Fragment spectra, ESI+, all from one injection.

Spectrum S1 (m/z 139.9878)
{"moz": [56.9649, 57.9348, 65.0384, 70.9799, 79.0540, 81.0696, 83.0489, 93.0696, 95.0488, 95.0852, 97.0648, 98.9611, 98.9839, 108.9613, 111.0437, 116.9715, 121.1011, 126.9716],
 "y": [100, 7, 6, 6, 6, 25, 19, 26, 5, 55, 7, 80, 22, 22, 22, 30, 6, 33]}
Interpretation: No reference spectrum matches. Formula: undetermined. Observed at 556 s.

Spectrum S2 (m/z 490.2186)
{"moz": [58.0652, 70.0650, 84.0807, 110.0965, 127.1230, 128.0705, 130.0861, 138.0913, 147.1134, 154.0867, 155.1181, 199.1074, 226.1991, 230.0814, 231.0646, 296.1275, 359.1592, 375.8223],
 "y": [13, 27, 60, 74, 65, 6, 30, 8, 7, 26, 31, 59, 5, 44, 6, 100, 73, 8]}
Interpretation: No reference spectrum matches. Formula: undetermined. Small ions: 127.1230 C7H15N2+, 110.0965 C7H12N+, 84.0807 C5H10N+. Possible markers: 84.0807 (lysine or pipecolate immonium). Observed at 525 s.

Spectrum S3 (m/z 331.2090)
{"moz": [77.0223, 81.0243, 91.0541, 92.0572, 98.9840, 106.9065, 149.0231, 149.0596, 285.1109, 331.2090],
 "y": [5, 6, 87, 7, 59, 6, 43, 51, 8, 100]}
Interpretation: [M+Na]+ of C15H32O6; a weak lead is PPG (5), CC(O)COC(C)COC(C)COC(C)COC(C)CO or something close to it. Another ion of the same compound would help confirm this. Observed at 538 s.

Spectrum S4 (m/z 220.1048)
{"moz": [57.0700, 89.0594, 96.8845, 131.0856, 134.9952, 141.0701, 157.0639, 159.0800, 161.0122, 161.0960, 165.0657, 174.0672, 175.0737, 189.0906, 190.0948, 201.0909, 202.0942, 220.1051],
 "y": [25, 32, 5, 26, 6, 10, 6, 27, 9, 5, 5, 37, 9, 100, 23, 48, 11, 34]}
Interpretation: Tentative composition C13H15O3+. The selected precursor is its M+1 isotope peak. Observed at 547 s.

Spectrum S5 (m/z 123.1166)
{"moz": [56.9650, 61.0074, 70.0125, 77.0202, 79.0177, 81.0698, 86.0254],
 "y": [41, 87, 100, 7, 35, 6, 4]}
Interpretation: Tentative composition C9H15+. Possibly formed in the source. Some main peaks are unassigned, so the spectrum may be mixed. Observed at 531 s.

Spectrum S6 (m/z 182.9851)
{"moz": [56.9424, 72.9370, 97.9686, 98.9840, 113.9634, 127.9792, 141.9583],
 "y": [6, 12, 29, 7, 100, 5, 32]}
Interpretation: Likely inorganic or metal-containing ion. Observed at 555 s.

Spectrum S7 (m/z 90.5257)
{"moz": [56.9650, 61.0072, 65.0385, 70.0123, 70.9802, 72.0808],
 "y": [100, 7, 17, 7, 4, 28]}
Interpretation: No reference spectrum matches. Formula: undetermined. Observed at 552 s.

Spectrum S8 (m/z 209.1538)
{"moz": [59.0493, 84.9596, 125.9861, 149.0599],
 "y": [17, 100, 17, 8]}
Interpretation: Composition C13H21O2+; not identified further. A better scan would help confirm this. Some main peaks are unassigned, so the spectrum may be mixed. Observed at 558 s.

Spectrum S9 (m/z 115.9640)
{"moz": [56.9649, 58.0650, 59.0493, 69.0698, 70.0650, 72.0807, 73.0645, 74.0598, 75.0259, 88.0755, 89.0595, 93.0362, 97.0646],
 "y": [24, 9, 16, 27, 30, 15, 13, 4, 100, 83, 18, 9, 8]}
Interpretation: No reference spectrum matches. Formula: undetermined. Observed at 556 s.

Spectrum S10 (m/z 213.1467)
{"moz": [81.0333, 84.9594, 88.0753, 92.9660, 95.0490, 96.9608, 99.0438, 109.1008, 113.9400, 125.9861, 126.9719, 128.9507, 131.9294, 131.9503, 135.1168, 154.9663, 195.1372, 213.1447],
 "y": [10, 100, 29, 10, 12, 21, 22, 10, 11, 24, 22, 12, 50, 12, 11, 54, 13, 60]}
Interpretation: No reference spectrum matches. Formula: undetermined. Precursor loses H2O to 195.1372. Small ions: 135.1168 C10H15+, 99.0438 C5H7O2+, 95.0490 C6H7O+. Observed at 550 s.

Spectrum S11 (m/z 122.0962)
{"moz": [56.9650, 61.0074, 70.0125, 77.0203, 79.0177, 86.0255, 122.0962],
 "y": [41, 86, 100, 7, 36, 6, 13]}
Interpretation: Tentative composition C8H12N+. Possibly formed in the source. Some main peaks are unassigned, so the spectrum may be mixed. Observed at 540 s.

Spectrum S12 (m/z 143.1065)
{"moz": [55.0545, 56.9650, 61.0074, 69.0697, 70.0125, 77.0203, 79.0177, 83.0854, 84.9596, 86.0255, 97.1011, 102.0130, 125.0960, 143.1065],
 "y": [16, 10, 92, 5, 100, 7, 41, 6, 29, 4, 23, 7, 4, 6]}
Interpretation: C8H15O2+; most likely C8H14O2 as [M+H]+. No structure assigned. Some main peaks are unassigned, so the spectrum may be mixed. Observed at 559 s.

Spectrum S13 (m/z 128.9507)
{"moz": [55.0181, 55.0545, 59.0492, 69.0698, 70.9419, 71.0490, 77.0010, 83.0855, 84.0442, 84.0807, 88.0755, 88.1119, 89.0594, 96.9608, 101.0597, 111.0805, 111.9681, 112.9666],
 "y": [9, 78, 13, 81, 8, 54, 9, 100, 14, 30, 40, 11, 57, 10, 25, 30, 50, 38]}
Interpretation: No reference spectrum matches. Formula: undetermined. Observed at 564 s.

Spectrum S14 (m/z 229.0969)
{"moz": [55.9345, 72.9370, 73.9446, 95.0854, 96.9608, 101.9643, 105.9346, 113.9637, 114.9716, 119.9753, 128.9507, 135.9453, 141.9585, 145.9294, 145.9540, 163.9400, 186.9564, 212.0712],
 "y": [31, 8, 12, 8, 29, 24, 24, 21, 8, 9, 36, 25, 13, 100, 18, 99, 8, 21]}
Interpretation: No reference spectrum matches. Formula: undetermined. Precursor loses NH3 to 212.0712. Small ions: 95.0854 C7H11+. Observed at 523 s.

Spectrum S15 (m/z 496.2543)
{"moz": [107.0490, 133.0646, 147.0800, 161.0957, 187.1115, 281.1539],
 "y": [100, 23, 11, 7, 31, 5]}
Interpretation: [M+NH4]+ of C25H34O9; a weak lead is OCC1OC(OC(CCc2ccc(O)cc2)CC(O)CCc2ccc(O)cc2)C(O)C(O)C1O or something close to it. Observed at 557 s.
Ranked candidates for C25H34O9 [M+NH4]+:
- OCC1OC(OC(CCc2ccc(O)cc2)CC(O)CCc2ccc(O)cc2)C(O)C(O)C1O: 0.51
- OCC1OC(OC(CCc2ccc(O)cc2)C(O)CCCc2ccc(O)cc2)C(O)C(O)C1O: 0.06
- something else: 0.43

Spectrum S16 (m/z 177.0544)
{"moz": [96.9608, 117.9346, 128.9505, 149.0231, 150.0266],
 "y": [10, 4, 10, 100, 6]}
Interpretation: [M+H-H2O]+ of C10H10O4; best candidate, uncertain: Monoethyl phthalate, CCOC(=O)c1ccccc1C(=O)O. Observed at 550 s.
Ranked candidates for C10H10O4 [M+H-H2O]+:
- Monoethyl phthalate, CCOC(=O)c1ccccc1C(=O)O: 0.52
- something else: 0.48

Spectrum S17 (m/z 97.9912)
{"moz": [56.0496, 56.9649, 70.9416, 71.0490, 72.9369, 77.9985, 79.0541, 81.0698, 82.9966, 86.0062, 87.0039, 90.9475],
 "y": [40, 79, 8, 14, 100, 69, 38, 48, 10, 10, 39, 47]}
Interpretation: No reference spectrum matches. Formula: undetermined. Observed at 559 s.

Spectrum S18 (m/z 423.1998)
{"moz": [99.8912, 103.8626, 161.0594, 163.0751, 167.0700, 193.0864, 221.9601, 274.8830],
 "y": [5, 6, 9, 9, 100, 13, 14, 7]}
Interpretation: [M+H]+ of C22H30O8; best candidate, uncertain: 5,5'-Dimethoxysecoisolariciresinol, COc1cc(CC(CO)C(CO)Cc2cc(OC)c(O)c(OC)c2)cc(OC)c1O. Observed at 529 s.
Ranked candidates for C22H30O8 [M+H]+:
- 5,5'-Dimethoxysecoisolariciresinol, COc1cc(CC(CO)C(CO)Cc2cc(OC)c(O)c(OC)c2)cc(OC)c1O: 0.51
- COc1cc(CC(O)C(O)CC(O)CCc2cc(OC)c(O)c(OC)c2)ccc1O: 0.04
- something else: 0.45

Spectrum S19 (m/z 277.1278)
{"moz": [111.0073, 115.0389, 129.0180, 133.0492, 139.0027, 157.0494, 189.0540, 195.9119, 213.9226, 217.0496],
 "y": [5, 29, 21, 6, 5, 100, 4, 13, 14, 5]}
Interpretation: [M+H]+ of C12H20O7; best candidate, uncertain: Triethyl citrate, CCOC(=O)CC(O)(CC(=O)OCC)C(=O)OCC. Observed at 551 s.
Ranked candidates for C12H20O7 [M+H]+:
- Triethyl citrate, CCOC(=O)CC(O)(CC(=O)OCC)C(=O)OCC: 0.62
- triethyl 1-hydroxypropane-1,2,3-tricarboxylate, CCOC(=O)CC(C(=O)OCC)C(O)C(=O)OCC: 0.03
- 2,5-diethoxy-3-ethoxycarbonyl-5-oxopentanoic acid, CCOC(=O)CC(C(=O)OCC)C(OCC)C(=O)O: 0.03
- something else: 0.32

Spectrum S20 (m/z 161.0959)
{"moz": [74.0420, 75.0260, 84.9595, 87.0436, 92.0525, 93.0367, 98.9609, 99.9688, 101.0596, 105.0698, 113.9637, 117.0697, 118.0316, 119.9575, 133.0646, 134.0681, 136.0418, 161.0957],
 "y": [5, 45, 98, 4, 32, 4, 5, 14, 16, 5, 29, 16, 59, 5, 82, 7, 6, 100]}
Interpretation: Tentative composition C11H13O+. Possibly formed in the source. Some main peaks are unassigned, so the spectrum may be mixed. Observed at 542 s.

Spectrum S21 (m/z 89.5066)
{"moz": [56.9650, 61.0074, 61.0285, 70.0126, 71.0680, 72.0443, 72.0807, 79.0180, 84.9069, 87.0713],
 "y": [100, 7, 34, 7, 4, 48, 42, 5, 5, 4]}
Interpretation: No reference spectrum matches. Formula: undetermined. Observed at 529 s.

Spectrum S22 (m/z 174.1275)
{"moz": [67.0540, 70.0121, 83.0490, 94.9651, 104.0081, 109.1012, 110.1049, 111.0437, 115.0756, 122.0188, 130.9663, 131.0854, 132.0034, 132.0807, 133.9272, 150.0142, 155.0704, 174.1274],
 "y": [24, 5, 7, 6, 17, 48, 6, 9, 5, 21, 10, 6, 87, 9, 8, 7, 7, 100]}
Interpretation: Composition C12H16N+; not identified further. A better scan would help confirm this. Observed at 558 s.

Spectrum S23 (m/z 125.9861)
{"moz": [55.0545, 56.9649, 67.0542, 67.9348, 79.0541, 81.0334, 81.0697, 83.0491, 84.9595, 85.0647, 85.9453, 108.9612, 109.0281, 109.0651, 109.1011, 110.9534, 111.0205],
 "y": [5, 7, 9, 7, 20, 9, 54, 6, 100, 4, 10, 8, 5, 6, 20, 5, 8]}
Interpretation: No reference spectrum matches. Formula: undetermined. Observed at 541 s.

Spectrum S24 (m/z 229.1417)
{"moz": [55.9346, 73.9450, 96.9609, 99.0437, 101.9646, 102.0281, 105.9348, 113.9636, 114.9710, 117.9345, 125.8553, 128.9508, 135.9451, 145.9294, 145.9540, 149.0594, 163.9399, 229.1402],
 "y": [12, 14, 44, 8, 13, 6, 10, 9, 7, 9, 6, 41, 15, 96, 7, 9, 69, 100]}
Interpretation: Likely inorganic or metal-containing ion. Observed at 530 s.

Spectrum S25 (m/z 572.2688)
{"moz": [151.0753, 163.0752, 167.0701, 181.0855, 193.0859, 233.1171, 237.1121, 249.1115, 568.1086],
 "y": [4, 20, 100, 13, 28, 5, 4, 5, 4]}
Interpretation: [M+NH4]+ of C27H38O12; a weak lead is Ssioriside, COc1cc(CC(CO)C(COC2OCC(O)C(O)C2O)Cc2cc(OC)c(O)c(OC)c2)cc(OC)c1O or something close to it. Observed at 529 s.
Ranked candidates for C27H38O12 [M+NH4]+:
- Ssioriside, COc1cc(CC(CO)C(COC2OCC(O)C(O)C2O)Cc2cc(OC)c(O)c(OC)c2)cc(OC)c1O: 0.65
- something else: 0.35

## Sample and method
The study covers: Aspergillaceae sp., Meruliaceae sp.
Mass spectrometer: Q Exactive Plus
Method: reverse phase LC-MS/MS, Q Exactive Plus
Extract: ethanol swab extract
Material: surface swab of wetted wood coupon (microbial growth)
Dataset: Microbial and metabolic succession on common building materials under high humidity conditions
